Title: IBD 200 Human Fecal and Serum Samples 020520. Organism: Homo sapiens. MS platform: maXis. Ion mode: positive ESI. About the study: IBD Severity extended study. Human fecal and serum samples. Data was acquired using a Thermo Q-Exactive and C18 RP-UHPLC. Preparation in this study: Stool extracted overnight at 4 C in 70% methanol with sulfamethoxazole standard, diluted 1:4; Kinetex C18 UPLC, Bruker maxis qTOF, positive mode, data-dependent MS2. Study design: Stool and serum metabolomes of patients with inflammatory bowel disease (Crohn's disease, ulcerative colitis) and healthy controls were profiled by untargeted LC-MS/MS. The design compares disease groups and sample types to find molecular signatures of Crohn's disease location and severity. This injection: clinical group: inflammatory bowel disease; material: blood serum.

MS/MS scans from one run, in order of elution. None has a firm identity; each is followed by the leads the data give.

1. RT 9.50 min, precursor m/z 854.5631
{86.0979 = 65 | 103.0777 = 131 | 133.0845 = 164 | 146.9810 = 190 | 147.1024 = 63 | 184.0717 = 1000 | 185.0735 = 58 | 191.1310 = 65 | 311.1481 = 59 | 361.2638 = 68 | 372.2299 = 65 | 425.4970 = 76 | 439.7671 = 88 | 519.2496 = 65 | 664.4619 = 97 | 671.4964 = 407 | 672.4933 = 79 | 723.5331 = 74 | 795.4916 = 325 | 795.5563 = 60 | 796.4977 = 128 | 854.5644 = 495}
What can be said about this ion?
Best ion formula, uncertain: C48H82NNaO8P+. Confidence 0.58.
Assigned peaks: m/z 147.1024 C7H15O3+; m/z 519.2496 C26H41NaO7P+; m/z 854.5644 precursor

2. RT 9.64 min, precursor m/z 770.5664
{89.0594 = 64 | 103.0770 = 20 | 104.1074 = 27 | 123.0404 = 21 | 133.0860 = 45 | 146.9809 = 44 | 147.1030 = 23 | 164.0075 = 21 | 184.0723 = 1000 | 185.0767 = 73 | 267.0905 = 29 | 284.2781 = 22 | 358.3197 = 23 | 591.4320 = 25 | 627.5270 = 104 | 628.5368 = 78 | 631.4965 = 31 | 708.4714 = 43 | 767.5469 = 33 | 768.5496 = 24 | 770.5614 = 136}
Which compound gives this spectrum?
Best ion formula, uncertain: C43H81NO8P+. This spectrum alone may not be enough to confirm it.

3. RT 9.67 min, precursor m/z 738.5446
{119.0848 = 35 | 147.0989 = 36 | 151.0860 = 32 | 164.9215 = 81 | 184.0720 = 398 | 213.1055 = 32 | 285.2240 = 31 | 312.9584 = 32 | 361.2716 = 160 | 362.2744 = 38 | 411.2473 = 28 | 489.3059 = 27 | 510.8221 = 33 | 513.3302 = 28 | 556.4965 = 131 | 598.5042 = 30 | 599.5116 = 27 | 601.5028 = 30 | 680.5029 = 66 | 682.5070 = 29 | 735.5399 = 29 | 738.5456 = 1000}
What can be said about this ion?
Composition C42H77NO7P+; not identified further. This scan alone may not settle the call.

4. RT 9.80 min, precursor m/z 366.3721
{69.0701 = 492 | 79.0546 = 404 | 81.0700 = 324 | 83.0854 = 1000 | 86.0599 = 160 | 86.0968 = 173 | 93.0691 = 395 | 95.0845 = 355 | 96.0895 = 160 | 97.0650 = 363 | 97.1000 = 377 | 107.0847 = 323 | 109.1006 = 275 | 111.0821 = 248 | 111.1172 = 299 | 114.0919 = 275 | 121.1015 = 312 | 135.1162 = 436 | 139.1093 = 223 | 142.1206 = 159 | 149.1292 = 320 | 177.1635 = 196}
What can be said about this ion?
Tentatively the lipid FA 24:1 amide (C24H47NO, [M+H]+). Confidence 0.51.
Assigned peaks: m/z 69.0701 C5H9+; m/z 79.0546 C6H7+; m/z 81.0700 C6H9+; m/z 83.0854 C6H11+; m/z 86.0599 C4H8NO+; m/z 86.0968 C5H12N+; m/z 97.0650 C6H9O+; m/z 111.1172 C8H15+; m/z 114.0919 C6H12NO+; m/z 121.1015 C9H13+; m/z 177.1635 C13H21+

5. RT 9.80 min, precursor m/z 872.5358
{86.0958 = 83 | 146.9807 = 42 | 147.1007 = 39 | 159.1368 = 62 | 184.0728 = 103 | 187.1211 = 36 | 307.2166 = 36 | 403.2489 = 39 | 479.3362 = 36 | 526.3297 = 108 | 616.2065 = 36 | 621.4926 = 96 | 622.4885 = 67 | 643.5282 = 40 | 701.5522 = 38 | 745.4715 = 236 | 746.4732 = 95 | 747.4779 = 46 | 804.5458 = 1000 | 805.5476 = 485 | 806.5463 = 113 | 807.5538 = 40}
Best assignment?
Best ion formula, uncertain: C47H80NNaO10P+. Another ion of the same compound would help confirm this.

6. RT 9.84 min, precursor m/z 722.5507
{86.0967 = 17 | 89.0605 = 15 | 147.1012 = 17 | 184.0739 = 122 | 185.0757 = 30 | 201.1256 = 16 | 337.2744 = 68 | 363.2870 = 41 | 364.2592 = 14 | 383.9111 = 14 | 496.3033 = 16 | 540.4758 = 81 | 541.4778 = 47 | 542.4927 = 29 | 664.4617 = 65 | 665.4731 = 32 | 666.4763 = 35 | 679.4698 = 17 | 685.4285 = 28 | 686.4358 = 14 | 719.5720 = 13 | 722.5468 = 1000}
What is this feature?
Mass differences fit C6H12O6 to 542.4927. By mass alone: 89.0605 C4H9O2+, 86.0967 C5H12N+. No confident formula. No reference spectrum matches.

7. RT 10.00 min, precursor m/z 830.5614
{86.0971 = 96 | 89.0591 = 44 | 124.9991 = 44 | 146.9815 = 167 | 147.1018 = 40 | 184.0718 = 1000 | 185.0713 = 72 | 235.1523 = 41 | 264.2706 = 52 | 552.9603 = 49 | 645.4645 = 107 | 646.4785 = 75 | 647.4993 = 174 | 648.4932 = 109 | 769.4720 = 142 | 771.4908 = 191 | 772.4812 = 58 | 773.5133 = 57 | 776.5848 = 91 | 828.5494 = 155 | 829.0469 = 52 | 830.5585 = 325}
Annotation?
Composition C46H82NNaO8P+; not identified further. Likely class: Glycerophospholipids. This scan alone may not settle the call. Confidence 0.93.
Assigned peaks: m/z 86.0971 C5H12N+; m/z 146.9815 C2H5NaO4P+; m/z 147.1018 C7H15O3+; m/z 264.2706 C18H34N+; m/z 646.4785 C33H70NNaO7P+; m/z 773.5133 C43H75NaO8P+ loss of C3H7N

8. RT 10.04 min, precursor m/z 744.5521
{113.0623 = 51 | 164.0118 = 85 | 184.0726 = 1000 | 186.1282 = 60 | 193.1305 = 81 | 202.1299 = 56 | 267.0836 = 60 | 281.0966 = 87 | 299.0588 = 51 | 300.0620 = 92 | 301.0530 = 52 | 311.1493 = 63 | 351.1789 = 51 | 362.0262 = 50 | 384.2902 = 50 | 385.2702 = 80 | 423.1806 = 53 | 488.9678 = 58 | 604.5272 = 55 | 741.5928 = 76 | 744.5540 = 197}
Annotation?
Composition C41H79NO8P+; not identified further.
